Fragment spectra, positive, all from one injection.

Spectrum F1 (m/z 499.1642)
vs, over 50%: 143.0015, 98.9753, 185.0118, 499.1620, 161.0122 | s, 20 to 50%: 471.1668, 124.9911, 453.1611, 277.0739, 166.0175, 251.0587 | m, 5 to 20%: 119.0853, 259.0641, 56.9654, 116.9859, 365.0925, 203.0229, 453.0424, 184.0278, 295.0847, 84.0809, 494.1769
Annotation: Fragments with one fitting formula: 119.0853 C9H11+, 84.0809 C5H10N+. RT = 336 s

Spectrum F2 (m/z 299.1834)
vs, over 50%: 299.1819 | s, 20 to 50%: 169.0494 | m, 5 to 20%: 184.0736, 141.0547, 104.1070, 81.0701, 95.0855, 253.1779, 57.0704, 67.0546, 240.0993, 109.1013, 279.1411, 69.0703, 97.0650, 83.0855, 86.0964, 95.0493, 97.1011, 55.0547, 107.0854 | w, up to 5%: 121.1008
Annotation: Mass differences fit CH2O2 to 253.1779. Fragments with one fitting formula: 141.0547 C7H9O3+, 121.1008 C9H13+, 109.1013 C8H13+, 107.0854 C8H11+, 104.1070 C5H14NO+, 97.1011 C7H13+, 97.0650 C6H9O+, 95.0855 C7H11+, 95.0493 C6H7O+, 86.0964 C5H12N+, 83.0855 C6H11+, 81.0701 C6H9+, 69.0703 C5H9+, 67.0546 C5H7+, 57.0704 C4H9+, 55.0547 C4H7+. Often a marker: 104.1070 (choline); isomers are possible. RT = 344 s

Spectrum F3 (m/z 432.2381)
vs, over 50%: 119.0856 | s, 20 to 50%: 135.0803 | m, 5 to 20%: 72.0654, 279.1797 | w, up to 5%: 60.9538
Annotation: Ion formula probably C24H34NO6+. Confidence 0.90. RT = 338 s.
Peaks:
- m/z 279.1797 C13H27O6+
- m/z 135.0803 C9H11O+
- m/z 119.0856 C9H11+

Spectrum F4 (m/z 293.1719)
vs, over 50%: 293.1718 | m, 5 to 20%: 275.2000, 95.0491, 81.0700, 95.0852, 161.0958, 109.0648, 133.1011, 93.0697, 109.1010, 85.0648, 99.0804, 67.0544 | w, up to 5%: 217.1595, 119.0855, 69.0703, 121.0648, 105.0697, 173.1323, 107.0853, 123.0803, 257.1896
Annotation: Likely formula C15H26O4 ([M+Na]+, ion C15H26NaO4+). Confidence 0.73. RT = 316 s.
Peaks:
- m/z 293.1718 precursor
- m/z 217.1595 C15H21O+ loss of H5NaO3
- m/z 173.1323 C13H17+
- m/z 161.0958 C11H13O+
- m/z 133.1011 C10H13+
- m/z 123.0803 C8H11O+
- m/z 121.0648 C8H9O+
- m/z 119.0855 C9H11+
- m/z 109.1010 C8H13+
- m/z 109.0648 C7H9O+
- m/z 107.0853 C8H11+
- m/z 105.0697 C8H9+
- m/z 99.0804 C6H11O+
- m/z 95.0852 C7H11+
- m/z 95.0491 C6H7O+
- m/z 93.0697 C7H9+
- m/z 85.0648 C5H9O+
- m/z 81.0700 C6H9+
- m/z 69.0703 C5H9+
- m/z 67.0544 C5H7+

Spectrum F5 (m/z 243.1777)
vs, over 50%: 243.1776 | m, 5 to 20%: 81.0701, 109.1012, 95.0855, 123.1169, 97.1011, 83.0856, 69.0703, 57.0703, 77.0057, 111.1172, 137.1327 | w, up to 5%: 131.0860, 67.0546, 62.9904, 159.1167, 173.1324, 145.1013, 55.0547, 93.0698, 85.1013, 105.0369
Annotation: Ranked ion formulas (unconfirmed): C14H27OS+ (score 0.86, explains 91%). Under C14H27OS+: main product ions: 137.1327 C10H17+, 123.1169 C9H15+, 111.1172 C8H15+, 109.1012 C8H13+, 105.0369 C4H9OS+, 97.1011 C7H13+, 95.0855 C7H11+, 93.0698 C7H9+, 85.1013 C6H13+, 83.0856 C6H11+, 81.0701 C6H9+, 77.0057 C2H5OS+, 69.0703 C5H9+, 67.0546 C5H7+, 62.9904 CH3OS+, 57.0703 C4H9+, 55.0547 C4H7+. RT = 334 s

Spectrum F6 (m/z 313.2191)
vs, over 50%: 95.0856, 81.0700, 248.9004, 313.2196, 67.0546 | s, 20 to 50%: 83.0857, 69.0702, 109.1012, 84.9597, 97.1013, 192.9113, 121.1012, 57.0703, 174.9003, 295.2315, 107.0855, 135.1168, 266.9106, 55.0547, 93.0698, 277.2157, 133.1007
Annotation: Fragments with one fitting formula: 135.1168 C10H15+, 121.1012 C9H13+, 109.1012 C8H13+, 107.0855 C8H11+, 97.1013 C7H13+, 95.0856 C7H11+, 93.0698 C7H9+, 83.0857 C6H11+, 81.0700 C6H9+, 69.0702 C5H9+, 67.0546 C5H7+, 57.0703 C4H9+, 55.0547 C4H7+. RT = 344 s

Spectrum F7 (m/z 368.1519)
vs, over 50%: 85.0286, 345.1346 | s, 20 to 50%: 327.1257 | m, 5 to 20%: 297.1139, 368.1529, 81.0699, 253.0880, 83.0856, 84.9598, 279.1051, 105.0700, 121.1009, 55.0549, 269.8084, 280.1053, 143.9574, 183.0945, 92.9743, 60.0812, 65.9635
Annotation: Fragments with one fitting formula: 121.1009 C9H13+, 105.0700 C8H9+, 85.0286 C4H5O2+, 83.0856 C6H11+, 81.0699 C6H9+, 60.0812 C3H10N+. Often a marker: 85.0286 (the acylcarnitine marker); isomers are possible. RT = 337 s

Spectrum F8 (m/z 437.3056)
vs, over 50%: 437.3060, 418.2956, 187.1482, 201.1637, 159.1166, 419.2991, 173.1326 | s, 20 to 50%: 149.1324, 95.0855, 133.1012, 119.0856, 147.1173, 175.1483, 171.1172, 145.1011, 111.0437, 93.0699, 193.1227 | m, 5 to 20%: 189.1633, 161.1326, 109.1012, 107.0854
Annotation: Composition C29H41O3+; not identified further. Confidence 1.00. RT = 324 s.
Peaks:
- m/z 437.3060 precursor
- m/z 201.1637 C15H21+
- m/z 193.1227 C12H17O2+
- m/z 189.1633 C14H21+
- m/z 187.1482 C14H19+
- m/z 175.1483 C13H19+
- m/z 173.1326 C13H17+
- m/z 171.1172 C13H15+
- m/z 161.1326 C12H17+
- m/z 159.1166 C12H15+
- m/z 149.1324 C11H17+
- m/z 147.1173 C11H15+
- m/z 145.1011 C11H13+
- m/z 133.1012 C10H13+
- m/z 119.0856 C9H11+
- m/z 111.0437 C6H7O2+
- m/z 109.1012 C8H13+
- m/z 107.0854 C8H11+
- m/z 95.0855 C7H11+
- m/z 93.0699 C7H9+

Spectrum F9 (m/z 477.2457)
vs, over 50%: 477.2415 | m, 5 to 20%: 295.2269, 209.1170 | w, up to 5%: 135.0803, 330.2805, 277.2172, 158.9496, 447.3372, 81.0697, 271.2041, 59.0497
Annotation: Fragments with one fitting formula: 135.0803 C9H11O+, 81.0697 C6H9+, 59.0497 C3H7O+. Ranked ion formulas (unconfirmed): C24H38NaO8+ (score 0.39, explains 72%). RT = 326 s

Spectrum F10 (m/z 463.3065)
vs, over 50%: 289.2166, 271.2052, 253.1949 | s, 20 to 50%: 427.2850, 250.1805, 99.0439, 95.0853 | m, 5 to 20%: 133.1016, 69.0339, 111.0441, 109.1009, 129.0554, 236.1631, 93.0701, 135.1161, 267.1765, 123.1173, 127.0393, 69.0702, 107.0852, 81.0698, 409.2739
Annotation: Likely formula C27H42O6 ([M+H]+, ion C27H43O6+). A better scan would help confirm this. Confidence 0.76. RT = 330 s.
Peaks:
- m/z 427.2850 C27H39O4+ loss of 2 H2O
- m/z 409.2739 C27H37O3+ loss of 3 H2O
- m/z 289.2166 C19H29O2+
- m/z 271.2052 C19H27O+
- m/z 253.1949 C19H25+
- m/z 135.1161 C10H15+
- m/z 133.1016 C10H13+
- m/z 129.0554 C6H9O3+
- m/z 127.0393 C6H7O3+
- m/z 123.1173 C9H15+
- m/z 111.0441 C6H7O2+
- m/z 109.1009 C8H13+
- m/z 107.0852 C8H11+
- m/z 99.0439 C5H7O2+
- m/z 95.0853 C7H11+
- m/z 93.0701 C7H9+
- m/z 81.0698 C6H9+
- m/z 69.0702 C5H9+
- m/z 69.0339 C4H5O+

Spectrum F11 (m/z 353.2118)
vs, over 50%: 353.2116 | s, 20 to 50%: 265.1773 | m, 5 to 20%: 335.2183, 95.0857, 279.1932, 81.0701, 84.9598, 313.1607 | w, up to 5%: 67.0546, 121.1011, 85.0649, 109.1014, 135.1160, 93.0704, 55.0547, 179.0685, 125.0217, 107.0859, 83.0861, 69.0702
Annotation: Likely formula C18H34O3S ([M+Na]+, ion C18H34NaO3S+). Another ion of the same compound would help confirm this. Confidence 0.76. RT = 343 s.
Peaks:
- m/z 353.2116 precursor
- m/z 279.1932 C15H28NaO3+ loss of C3H6S
- m/z 265.1773 C14H26NaO3+ loss of C4H8S
- m/z 179.0685 C8H12NaO3+
- m/z 135.1160 C10H15+
- m/z 125.0217 C4H6NaO3+
- m/z 121.1011 C9H13+
- m/z 109.1014 C8H13+
- m/z 107.0859 C8H11+
- m/z 95.0857 C7H11+
- m/z 93.0704 C7H9+
- m/z 85.0649 C5H9O+
- m/z 83.0861 C6H11+
- m/z 81.0701 C6H9+
- m/z 69.0702 C5H9+
- m/z 67.0546 C5H7+
- m/z 55.0547 C4H7+

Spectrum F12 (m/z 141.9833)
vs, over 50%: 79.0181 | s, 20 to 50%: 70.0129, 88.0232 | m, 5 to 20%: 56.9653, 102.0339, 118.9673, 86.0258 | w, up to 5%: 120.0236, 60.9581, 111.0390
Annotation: Fragments with one fitting formula: 79.0181 C5H3O+. RT = 329 s

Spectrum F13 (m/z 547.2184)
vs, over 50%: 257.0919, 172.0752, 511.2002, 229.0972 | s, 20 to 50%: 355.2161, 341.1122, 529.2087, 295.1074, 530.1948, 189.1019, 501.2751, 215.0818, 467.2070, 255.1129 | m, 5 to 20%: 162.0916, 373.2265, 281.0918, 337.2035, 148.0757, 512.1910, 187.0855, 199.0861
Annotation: Mass differences fit H2O to 529.2087. Ranked ion formulas (unconfirmed): C32H32N2NaO5+ (score 0.11, explains 93%). RT = 322 s

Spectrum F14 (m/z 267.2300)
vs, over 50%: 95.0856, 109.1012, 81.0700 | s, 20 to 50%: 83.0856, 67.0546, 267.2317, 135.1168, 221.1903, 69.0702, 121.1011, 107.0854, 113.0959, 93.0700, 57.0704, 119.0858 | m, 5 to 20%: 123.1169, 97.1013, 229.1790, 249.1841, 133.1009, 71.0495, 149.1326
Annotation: Fragments with one fitting formula: 149.1326 C11H17+, 135.1168 C10H15+, 123.1169 C9H15+, 121.1011 C9H13+, 113.0959 C7H13O+, 109.1012 C8H13+, 107.0854 C8H11+, 97.1013 C7H13+, 95.0856 C7H11+, 93.0700 C7H9+, 83.0856 C6H11+, 67.0546 C5H7+, 57.0704 C4H9+. RT = 329 s

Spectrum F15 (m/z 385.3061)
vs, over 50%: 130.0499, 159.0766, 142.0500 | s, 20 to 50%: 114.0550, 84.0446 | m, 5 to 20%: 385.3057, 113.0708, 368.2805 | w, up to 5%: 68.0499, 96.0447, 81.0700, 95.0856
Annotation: Likely formula C21H40N2O4 ([M+H]+, ion C21H41N2O4+). Confidence 0.74. RT = 344 s.
Peaks:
- m/z 385.3057 precursor
- m/z 368.2805 C21H38NO4+ loss of NH3
- m/z 159.0766 C6H11N2O3+
- m/z 142.0500 C6H8NO3+
- m/z 130.0499 C5H8NO3+
- m/z 114.0550 C5H8NO2+
- m/z 113.0708 C5H9N2O+
- m/z 84.0446 C4H6NO+
- m/z 68.0499 C4H6N+
Possible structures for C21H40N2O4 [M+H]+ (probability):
- CCCCCCCCCCCCCC(=O)CCNC(CCC(N)=O)C(=O)O (in silico): 0.14
- not listed: 0.86

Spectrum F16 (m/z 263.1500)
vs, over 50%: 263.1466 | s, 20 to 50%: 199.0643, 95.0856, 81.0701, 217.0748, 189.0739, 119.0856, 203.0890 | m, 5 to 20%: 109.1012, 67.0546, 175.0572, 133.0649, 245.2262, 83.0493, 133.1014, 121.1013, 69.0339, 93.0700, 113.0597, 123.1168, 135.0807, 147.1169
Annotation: Fragments with one fitting formula: 147.1169 C11H15+, 123.1168 C9H15+, 119.0856 C9H11+, 113.0597 C6H9O2+, 109.1012 C8H13+, 95.0856 C7H11+, 93.0700 C7H9+, 83.0493 C5H7O+, 81.0701 C6H9+, 69.0339 C4H5O+, 67.0546 C5H7+. RT = 334 s

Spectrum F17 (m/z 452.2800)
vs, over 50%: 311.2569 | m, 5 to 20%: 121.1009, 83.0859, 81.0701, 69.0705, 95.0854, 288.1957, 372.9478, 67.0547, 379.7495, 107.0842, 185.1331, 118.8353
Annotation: Fragments with one fitting formula: 121.1009 C9H13+, 95.0854 C7H11+, 83.0859 C6H11+, 81.0701 C6H9+, 69.0705 C5H9+, 67.0547 C5H7+. Ranked ion formulas (unconfirmed): C28H38NO4+ (score 0.48, explains 77%). RT = 343 s

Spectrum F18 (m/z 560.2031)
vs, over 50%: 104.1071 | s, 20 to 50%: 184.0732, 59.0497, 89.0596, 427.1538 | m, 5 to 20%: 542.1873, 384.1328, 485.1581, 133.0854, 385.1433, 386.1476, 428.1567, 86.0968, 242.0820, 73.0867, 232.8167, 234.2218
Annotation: Fragments with one fitting formula: 104.1071 C5H14NO+, 89.0596 C4H9O2+, 86.0968 C5H12N+, 59.0497 C3H7O+. Often a marker: 104.1071 (choline), 89.0596 (polyethylene glycol unit); isomers are possible. RT = 339 s

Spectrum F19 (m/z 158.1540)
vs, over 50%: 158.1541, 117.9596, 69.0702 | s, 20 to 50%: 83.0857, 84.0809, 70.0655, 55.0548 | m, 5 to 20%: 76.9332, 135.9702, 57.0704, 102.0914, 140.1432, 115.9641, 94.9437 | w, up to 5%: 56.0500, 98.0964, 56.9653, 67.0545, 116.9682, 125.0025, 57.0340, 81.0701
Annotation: Likely formula C9H19NO ([M+H]+, ion C9H20NO+). Confidence 0.77. RT = 342 s.
Peaks:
- m/z 158.1541 precursor
- m/z 140.1432 C9H18N+ loss of H2O
- m/z 102.0914 C5H12NO+ loss of C4H8
- m/z 98.0964 C6H12N+ loss of C3H8O
- m/z 84.0809 C5H10N+ loss of C4H10O
- m/z 83.0857 C6H11+ loss of C3H9NO
- m/z 81.0701 C6H9+ loss of C3H11NO
- m/z 70.0655 C4H8N+ loss of C5H12O
- m/z 69.0702 C5H9+ loss of C4H11NO
- m/z 67.0545 C5H7+ loss of C4H13NO
- m/z 57.0704 C4H9+
- m/z 57.0340 C3H5O+
- m/z 56.0500 C3H6N+
- m/z 55.0548 C4H7+

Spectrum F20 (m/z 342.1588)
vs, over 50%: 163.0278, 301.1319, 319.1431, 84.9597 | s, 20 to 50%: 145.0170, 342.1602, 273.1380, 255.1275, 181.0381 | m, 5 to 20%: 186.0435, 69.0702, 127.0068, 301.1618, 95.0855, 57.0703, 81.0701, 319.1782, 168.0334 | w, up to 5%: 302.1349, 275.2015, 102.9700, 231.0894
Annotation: Likely metal adduct ion. Confidence 0.57. RT = 333 s

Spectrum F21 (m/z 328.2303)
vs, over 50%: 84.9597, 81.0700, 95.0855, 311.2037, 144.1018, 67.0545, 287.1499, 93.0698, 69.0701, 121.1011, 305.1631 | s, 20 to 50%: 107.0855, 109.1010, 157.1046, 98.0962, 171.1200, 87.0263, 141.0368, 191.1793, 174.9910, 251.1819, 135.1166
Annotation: Ion formula probably C18H34NO2S+. Confidence 0.89. RT = 323 s.
Peaks:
- m/z 311.2037 C18H31O2S+ loss of NH3
- m/z 251.1819 C16H27S+ loss of C2H7NO2
- m/z 191.1793 C14H23+
- m/z 171.1200 C10H19S+
- m/z 157.1046 C9H17S+
- m/z 144.1018 C7H14NO2+
- m/z 141.0368 C7H9OS+
- m/z 135.1166 C10H15+
- m/z 121.1011 C9H13+
- m/z 109.1010 C8H13+
- m/z 107.0855 C8H11+
- m/z 98.0962 C6H12N+
- m/z 95.0855 C7H11+
- m/z 93.0698 C7H9+
- m/z 87.0263 C4H7S+
- m/z 81.0700 C6H9+
- m/z 69.0701 C5H9+
- m/z 67.0545 C5H7+

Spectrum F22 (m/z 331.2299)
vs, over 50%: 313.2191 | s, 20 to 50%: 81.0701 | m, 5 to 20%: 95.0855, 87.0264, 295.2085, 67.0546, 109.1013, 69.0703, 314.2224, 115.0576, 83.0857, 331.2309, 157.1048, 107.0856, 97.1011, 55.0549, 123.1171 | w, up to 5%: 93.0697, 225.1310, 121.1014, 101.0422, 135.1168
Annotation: Likely formula C18H34O3S ([M+H]+, ion C18H35O3S+). Confidence 0.80. RT = 339 s.
Peaks:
- m/z 331.2309 precursor
- m/z 313.2191 C18H33O2S+ loss of H2O
- m/z 295.2085 C18H31OS+ loss of 2 H2O
- m/z 157.1048 C9H17S+
- m/z 123.1171 C9H15+
- m/z 121.1014 C9H13+
- m/z 115.0576 C6H11S+
- m/z 109.1013 C8H13+
- m/z 107.0856 C8H11+
- m/z 97.1011 C7H13+
- m/z 95.0855 C7H11+
- m/z 93.0697 C7H9+
- m/z 87.0264 C4H7S+
- m/z 83.0857 C6H11+
- m/z 81.0701 C6H9+
- m/z 69.0703 C5H9+
- m/z 67.0546 C5H7+
- m/z 55.0549 C4H7+
Possible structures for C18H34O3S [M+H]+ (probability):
- O=C(O)CCCCCCCC1CCC(CCCCCCO)S1 (in silico): 0.07
- 8-[3-[(2R)-2-hydroxyoctyl]thiiran-2-yl]octanoic acid, CCCCCCC(O)CC1SC1CCCCCCCC(=O)O: 0.04
- not listed: 0.89

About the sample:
Organism or sample type: Mus musculus
Mass spectrometer: Q Exactive
This injection: treatment: sleep deprivation; method: C18 reverse phase, positive mode, Q Exactive; material: serum; extract: methanol-water (4:1); strain: C57BL/6N
Data set: ONR Primary - plasma
